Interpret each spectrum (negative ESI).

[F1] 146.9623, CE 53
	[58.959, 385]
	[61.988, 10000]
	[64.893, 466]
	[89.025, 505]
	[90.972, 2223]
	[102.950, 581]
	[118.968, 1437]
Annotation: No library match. No confident formula. The spectrum may be mixed. RT = 1221 s

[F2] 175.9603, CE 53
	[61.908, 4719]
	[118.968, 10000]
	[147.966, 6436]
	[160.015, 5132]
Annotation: Likely inorganic or metal-containing ion. (p = 0.65). RT = 1221 s

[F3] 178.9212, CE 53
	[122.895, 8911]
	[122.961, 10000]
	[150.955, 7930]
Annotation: Likely inorganic or metal-containing ion. (p = 0.80) The spectrum may be mixed. RT = 1221 s

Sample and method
Species: Rattus norvegicus
MS platform: Thermo Q Exactive Orbitrap
Study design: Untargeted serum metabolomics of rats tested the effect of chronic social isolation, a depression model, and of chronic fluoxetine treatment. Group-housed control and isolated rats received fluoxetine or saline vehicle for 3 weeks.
Dose: 15 mg/kg/day
Time: 3 weeks treatment
Health: control (group housed)
Material: serum
Treatment: fluoxetine
Study: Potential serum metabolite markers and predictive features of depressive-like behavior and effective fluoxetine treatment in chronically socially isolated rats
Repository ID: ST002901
